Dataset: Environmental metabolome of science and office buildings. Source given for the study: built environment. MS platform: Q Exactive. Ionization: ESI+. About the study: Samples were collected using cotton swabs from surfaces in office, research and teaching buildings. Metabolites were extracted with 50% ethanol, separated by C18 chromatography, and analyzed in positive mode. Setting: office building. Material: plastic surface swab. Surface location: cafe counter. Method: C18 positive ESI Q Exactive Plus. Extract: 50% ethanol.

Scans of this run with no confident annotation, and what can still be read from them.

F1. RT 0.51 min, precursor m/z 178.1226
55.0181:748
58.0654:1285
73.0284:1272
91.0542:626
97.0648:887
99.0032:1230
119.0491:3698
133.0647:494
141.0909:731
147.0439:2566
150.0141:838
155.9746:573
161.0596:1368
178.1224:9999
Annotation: The ion is C11H16NO+.

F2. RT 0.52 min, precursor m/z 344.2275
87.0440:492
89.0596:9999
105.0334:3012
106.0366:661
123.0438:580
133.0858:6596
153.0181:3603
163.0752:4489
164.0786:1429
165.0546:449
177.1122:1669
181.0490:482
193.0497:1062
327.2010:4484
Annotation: Likely heptaethylene glycol, OCCOCCOCCOCCOCCOCCOCCO (C14H30O8, [M+NH4]+). Class: Organooxygen compounds.
Peak formulas, by exact mass: m/z 87.0440 C4H7O2+; m/z 89.0596 C4H9O2+ (piece *CCOCCO); m/z 105.0334 C7H5O+; m/z 123.0438 C7H7O2+; m/z 133.0858 C6H13O3+ (piece *CCOCCOCCO); m/z 163.0752 C10H11O2+; m/z 165.0546 C9H9O3+; m/z 177.1122 C8H17O4+ (piece *CCOCCOCCOCCO); m/z 327.2010 C14H31O8+
Candidates for C14H30O8 [M+NH4]+, with the chance of each: heptaethylene glycol, OCCOCCOCCOCCOCCOCCOCCO 0.85; other 0.15

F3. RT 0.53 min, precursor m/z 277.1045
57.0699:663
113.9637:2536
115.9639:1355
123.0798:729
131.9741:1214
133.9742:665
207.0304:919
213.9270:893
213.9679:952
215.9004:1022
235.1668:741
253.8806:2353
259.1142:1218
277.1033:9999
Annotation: By mass alone: 57.0699 C4H9+.

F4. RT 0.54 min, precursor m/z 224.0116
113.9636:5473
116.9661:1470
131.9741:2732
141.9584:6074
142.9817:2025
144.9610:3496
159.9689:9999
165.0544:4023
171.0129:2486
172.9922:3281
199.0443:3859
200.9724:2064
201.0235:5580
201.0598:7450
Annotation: Likely iron adduct ion: FeC7H10N3O2+. This scan alone may not settle the call.

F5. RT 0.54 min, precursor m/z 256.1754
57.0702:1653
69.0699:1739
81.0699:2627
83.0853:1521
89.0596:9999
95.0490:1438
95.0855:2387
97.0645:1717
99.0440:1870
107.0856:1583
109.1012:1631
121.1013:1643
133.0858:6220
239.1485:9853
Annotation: Tentatively pentaethylene glycol, OCCOCCOCCOCCOCCO (C10H22O6, [M+NH4]+).
Peak formulas, by exact mass: m/z 57.0702 C4H9+; m/z 69.0699 C5H9+; m/z 81.0699 C6H9+; m/z 83.0853 C6H11+; m/z 89.0596 C4H9O2+; m/z 95.0490 C6H7O+; m/z 95.0855 C7H11+; m/z 97.0645 C6H9O+; m/z 99.0440 C5H7O2+; m/z 107.0856 C8H11+; m/z 109.1012 C8H13+; m/z 121.1013 C9H13+; m/z 133.0858 C6H13O3+; m/z 239.1485 C10H23O6+
Candidates for C10H22O6 [M+NH4]+, with the chance of each: pentaethylene glycol, OCCOCCOCCOCCOCCO 0.61; other 0.39

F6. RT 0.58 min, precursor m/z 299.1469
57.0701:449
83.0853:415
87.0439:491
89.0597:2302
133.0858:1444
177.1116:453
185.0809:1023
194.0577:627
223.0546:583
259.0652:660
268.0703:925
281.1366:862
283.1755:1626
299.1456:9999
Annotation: Ion formula probably C13H24NaO6+. This scan alone may not settle the call.
Peak formulas, by exact mass: m/z 57.0701 C4H9+; m/z 83.0853 C6H11+; m/z 87.0439 C4H7O2+; m/z 89.0597 C4H9O2+; m/z 133.0858 C6H13O3+; m/z 177.1116 C8H17O4+; m/z 185.0809 C9H13O4+; m/z 281.1366 C13H22NaO5+; m/z 299.1456 C13H24NaO6+ (precursor)

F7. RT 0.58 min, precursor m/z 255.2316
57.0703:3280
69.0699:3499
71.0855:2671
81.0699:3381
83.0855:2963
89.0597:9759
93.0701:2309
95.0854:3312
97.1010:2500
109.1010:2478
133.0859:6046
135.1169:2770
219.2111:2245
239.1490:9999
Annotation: The ion is C16H31O2+.
Peak formulas, by exact mass: m/z 57.0703 C4H9+; m/z 69.0699 C5H9+; m/z 71.0855 C5H11+; m/z 81.0699 C6H9+; m/z 83.0855 C6H11+; m/z 93.0701 C7H9+; m/z 95.0854 C7H11+; m/z 97.1010 C7H13+; m/z 109.1010 C8H13+; m/z 135.1169 C10H15+; m/z 219.2111 C16H27+

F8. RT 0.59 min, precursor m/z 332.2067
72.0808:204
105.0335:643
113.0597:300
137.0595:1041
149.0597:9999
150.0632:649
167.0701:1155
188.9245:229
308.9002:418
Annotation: Ion C16H30NO6+, likely [M+NH4]+ of C16H26O6; structure open. This scan alone may not settle the call.
Peak formulas, by exact mass: m/z 105.0335 C7H5O+; m/z 137.0595 C8H9O2+; m/z 149.0597 C9H9O2+; m/z 167.0701 C9H11O3+

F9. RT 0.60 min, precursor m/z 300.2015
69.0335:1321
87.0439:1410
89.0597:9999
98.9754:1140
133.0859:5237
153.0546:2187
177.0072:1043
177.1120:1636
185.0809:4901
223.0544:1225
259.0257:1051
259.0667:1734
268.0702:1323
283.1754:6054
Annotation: Tentatively Hexaethylene glycol, OCCOCCOCCOCCOCCOCCO (C12H26O7, [M+NH4]+).
Peak formulas, by exact mass: m/z 69.0335 C4H5O+; m/z 87.0439 C4H7O2+; m/z 89.0597 C4H9O2+; m/z 133.0859 C6H13O3+; m/z 153.0546 C8H9O3+; m/z 283.1754 C12H27O7+
Candidates for C12H26O7 [M+NH4]+, with the chance of each: Hexaethylene glycol, OCCOCCOCCOCCOCCOCCO 0.63; other 0.37

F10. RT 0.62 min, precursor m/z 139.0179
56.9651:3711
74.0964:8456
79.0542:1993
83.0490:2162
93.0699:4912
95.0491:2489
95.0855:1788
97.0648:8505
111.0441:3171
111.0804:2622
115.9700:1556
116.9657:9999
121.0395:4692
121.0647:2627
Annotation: Unassigned.

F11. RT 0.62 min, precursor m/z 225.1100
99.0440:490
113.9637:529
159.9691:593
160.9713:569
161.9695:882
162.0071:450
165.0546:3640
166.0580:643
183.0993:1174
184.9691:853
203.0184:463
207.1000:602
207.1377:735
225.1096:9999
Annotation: Ion formula probably C10H18NaO4+. This scan alone may not settle the call.

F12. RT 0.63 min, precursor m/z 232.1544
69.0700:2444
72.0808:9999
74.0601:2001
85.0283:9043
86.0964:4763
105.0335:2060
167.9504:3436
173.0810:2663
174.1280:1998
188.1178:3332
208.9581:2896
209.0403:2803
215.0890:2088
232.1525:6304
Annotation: Neutral losses: C3H9N to 173.0810, C6H10O4 to 86.0964. Tentative formulas, best first: C11H22NO4+, score 0.79. If right, neutral C11H21NO4, [M+H]+. Assuming C11H22NO4+: fragments: 173.0810 C8H13O4+, 105.0335 C7H5O+, 86.0964 C5H12N+, 85.0283 C4H5O2+, 74.0601 C3H8NO+, 72.0808 C4H10N+, 69.0700 C5H9+.

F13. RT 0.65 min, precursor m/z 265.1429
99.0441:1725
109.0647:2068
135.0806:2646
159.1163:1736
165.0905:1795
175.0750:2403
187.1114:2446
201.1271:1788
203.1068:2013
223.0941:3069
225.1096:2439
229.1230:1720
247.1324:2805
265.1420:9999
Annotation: Ion C15H21O4+, likely [M+H]+ of C15H20O4; structure open.
Peak formulas, by exact mass: m/z 99.0441 C5H7O2+; m/z 109.0647 C7H9O+; m/z 135.0806 C9H11O+; m/z 159.1163 C12H15+; m/z 165.0905 C10H13O2+; m/z 175.0750 C11H11O2+; m/z 187.1114 C13H15O+; m/z 201.1271 C14H17O+; m/z 203.1068 C13H15O2+; m/z 229.1230 C15H17O2+; m/z 247.1324 C15H19O3+; m/z 265.1420 C15H21O4+ (precursor)

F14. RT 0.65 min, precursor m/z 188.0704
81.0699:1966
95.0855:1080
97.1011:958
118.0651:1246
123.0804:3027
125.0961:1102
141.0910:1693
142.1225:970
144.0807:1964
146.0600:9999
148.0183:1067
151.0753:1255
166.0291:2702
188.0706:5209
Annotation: The ion is C11H10NO2+.

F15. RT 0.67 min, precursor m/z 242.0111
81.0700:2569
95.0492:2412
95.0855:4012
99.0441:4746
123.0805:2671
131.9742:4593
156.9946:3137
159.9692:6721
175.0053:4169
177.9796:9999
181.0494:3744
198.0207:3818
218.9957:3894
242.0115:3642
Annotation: Likely iron adduct ion: FeC8H12NO4+.

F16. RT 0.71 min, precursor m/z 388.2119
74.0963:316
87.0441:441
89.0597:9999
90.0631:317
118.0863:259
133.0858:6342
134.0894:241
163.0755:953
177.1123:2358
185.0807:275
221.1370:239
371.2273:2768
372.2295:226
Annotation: Ion formula probably C22H30NO5+.
Peak formulas, by exact mass: m/z 87.0441 C4H7O2+; m/z 163.0755 C10H11O2+

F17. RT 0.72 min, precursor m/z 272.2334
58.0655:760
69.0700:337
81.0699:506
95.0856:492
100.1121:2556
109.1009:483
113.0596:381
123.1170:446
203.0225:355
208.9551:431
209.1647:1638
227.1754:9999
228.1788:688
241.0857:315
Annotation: Neutral losses: C2H7N to 227.1754. By mass alone: 100.1121 C6H14N+, 81.0699 C6H9+, 58.0655 C3H8N+. Tentative formulas, best first: C14H30N3O2+, score 0.25.

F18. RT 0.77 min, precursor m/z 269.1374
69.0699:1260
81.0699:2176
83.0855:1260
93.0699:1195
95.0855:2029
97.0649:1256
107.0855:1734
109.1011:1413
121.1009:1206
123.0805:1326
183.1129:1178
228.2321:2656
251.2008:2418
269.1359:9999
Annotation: Neutral losses: C6H10O4 to 123.0805, C6H10O5 to 107.0855. By mass alone: 123.0805 C8H11O+, 121.1009 C9H13+, 109.1011 C8H13+, 107.0855 C8H11+, 97.0649 C6H9O+, 95.0855 C7H11+, 93.0699 C7H9+, 83.0855 C6H11+, 81.0699 C6H9+, 69.0699 C5H9+.

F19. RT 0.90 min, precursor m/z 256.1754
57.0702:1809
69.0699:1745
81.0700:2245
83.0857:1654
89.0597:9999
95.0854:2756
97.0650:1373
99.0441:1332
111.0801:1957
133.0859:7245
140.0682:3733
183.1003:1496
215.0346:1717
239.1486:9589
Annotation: Likely pentaethylene glycol, OCCOCCOCCOCCOCCO (C10H22O6, [M+NH4]+). Class: Organooxygen compounds.
Peak formulas, by exact mass: m/z 57.0702 C4H9+; m/z 69.0699 C5H9+; m/z 81.0700 C6H9+; m/z 83.0857 C6H11+; m/z 89.0597 C4H9O2+ (piece *CCOCCO); m/z 95.0854 C7H11+; m/z 97.0650 C6H9O+; m/z 99.0441 C5H7O2+; m/z 111.0801 C7H11O+; m/z 133.0859 C6H13O3+ (piece *CCOCCOCCO); m/z 239.1486 C10H23O6+
Candidates for C10H22O6 [M+NH4]+, with the chance of each: pentaethylene glycol, OCCOCCOCCOCCOCCO 0.75; other 0.25

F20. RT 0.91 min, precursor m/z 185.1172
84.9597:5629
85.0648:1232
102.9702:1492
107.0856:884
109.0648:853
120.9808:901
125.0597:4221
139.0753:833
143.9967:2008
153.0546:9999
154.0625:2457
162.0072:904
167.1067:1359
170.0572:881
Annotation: Ion C10H17O3+, likely [M+H]+ of C10H16O3; structure open. Much of the strong signal is not assigned to this ion.

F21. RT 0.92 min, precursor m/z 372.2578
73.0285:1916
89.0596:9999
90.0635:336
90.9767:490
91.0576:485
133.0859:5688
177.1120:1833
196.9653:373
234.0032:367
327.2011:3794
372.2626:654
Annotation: Ion C16H38NO8+, likely [M+NH4]+ of C16H34O8; structure open. Class: Organooxygen compounds.
Peak formulas, by exact mass: m/z 73.0285 C3H5O2+; m/z 89.0596 C4H9O2+; m/z 133.0859 C6H13O3+; m/z 177.1120 C8H17O4+; m/z 327.2011 C14H31O8+; m/z 372.2626 C16H38NO8+ (precursor)
Candidates for C16H34O8 [M+NH4]+, with the chance of each: CCOCCOCCOCCOCCOCCOCCOCCO 0.30; CCC(O)COCCOCCOCCOCCOCCOCCO 0.05; other 0.65

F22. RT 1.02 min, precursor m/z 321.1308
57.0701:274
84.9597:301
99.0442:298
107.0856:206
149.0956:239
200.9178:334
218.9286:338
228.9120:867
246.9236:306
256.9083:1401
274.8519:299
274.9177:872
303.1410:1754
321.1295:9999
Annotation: Ion formula probably C12H26KO7+. This ion alone may not settle the call.

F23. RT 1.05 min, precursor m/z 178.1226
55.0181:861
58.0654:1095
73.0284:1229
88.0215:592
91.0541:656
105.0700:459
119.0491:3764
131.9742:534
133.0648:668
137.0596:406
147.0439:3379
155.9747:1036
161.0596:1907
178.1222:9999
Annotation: The ion is C11H16NO+.

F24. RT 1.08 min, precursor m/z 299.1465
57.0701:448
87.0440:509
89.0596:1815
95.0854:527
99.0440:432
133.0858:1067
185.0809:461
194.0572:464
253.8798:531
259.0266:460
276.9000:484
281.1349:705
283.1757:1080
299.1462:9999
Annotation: Ion C13H24NaO6+, likely [M+Na]+ of C13H24O6; structure open.
Peak formulas, by exact mass: m/z 57.0701 C4H9+; m/z 87.0440 C4H7O2+; m/z 89.0596 C4H9O2+; m/z 95.0854 C7H11+; m/z 99.0440 C5H7O2+; m/z 133.0858 C6H13O3+; m/z 185.0809 C9H13O4+; m/z 281.1349 C13H22NaO5+; m/z 299.1462 C13H24NaO6+ (precursor)

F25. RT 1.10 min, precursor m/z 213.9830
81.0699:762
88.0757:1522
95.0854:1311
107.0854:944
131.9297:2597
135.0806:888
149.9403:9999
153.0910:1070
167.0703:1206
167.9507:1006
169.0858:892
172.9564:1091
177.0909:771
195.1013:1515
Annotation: Unknown.

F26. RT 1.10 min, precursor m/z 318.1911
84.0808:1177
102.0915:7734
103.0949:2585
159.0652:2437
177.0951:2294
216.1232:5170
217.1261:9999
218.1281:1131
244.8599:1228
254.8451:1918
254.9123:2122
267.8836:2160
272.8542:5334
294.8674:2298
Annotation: Ion formula probably C15H28NO6+. The call may need more than this one scan.

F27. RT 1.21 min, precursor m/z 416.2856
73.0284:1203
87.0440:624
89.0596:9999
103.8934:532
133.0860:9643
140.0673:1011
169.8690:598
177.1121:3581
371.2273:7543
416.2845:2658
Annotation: Ion C18H42NO9+, likely [M+NH4]+ of C18H38O9; structure open. Class: Organooxygen compounds.
Peak formulas, by exact mass: m/z 73.0284 C3H5O2+; m/z 87.0440 C4H7O2+; m/z 89.0596 C4H9O2+; m/z 133.0860 C6H13O3+; m/z 177.1121 C8H17O4+; m/z 371.2273 C16H35O9+; m/z 416.2845 C18H42NO9+ (precursor)
Candidates for C18H38O9 [M+NH4]+, with the chance of each: 3,6,9,12,15,18,21,24-octaoxahexacosan-1-ol, CCOCCOCCOCCOCCOCCOCCOCCOCCO 0.41; other 0.59

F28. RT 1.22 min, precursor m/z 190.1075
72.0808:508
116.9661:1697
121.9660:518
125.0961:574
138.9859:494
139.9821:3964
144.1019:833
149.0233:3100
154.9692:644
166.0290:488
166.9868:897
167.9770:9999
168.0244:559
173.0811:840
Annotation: Ion C8H16NO4+, likely [M+NH4]+ of C8H12O4; structure open. Much of the strong signal is not assigned to this ion.

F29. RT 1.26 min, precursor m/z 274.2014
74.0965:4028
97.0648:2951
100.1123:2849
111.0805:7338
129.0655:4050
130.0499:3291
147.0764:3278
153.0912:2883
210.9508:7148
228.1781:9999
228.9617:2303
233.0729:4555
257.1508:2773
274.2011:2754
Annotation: Ion formula probably C14H28NO4+. Much of the strong signal is not assigned to this ion.
